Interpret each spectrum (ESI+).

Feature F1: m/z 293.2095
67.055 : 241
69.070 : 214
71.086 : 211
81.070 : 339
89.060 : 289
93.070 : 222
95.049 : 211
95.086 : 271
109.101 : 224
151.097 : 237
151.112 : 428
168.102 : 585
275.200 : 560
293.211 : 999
The ion is C18H29O3+. Class: Fatty Acyls. Retention time: 301 s.
Peak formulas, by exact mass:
293.211 = C18H29O3+ (precursor)
275.200 = C18H27O2+
151.112 = C10H15O+
109.101 = C8H13+
95.086 = C7H11+
95.049 = C6H7O+
93.070 = C7H9+
81.070 = C6H9+
71.086 = C5H11+
69.070 = C5H9+
67.055 = C5H7+

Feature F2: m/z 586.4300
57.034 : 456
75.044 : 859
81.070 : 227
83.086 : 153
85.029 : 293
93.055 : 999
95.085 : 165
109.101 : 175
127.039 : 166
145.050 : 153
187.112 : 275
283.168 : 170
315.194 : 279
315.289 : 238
Tentative composition C32H60NO8+. Another ion of the same compound would help confirm this. Retention time: 305 s.
Peak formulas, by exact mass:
315.289 = C19H39O3+
315.194 = C20H27O3+
283.168 = C19H23O2+
187.112 = C13H15O+
145.050 = C6H9O4+
127.039 = C6H7O3+
109.101 = C8H13+
95.085 = C7H11+
93.055 = C3H9O3+
85.029 = C4H5O2+
83.086 = C6H11+
81.070 = C6H9+
75.044 = C3H7O2+
57.034 = C3H5O+

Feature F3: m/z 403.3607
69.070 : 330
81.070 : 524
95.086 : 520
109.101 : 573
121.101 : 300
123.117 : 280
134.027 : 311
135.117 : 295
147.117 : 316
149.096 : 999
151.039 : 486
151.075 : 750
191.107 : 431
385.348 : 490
By mass alone: 147.117 C11H15+, 135.117 C10H15+, 123.117 C9H15+, 121.101 C9H13+, 109.101 C8H13+, 95.086 C7H11+, 81.070 C6H9+, 69.070 C5H9+. Retention time: 310 s.

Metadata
Organism or sample type: Rattus norvegicus
Instrument: Q Exactive
Preparation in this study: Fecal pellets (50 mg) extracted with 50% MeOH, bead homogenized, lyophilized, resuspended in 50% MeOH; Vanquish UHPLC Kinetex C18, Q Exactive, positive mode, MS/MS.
Material: feces
Study: ONR RatStudy
Tags: Sleep Deprivation
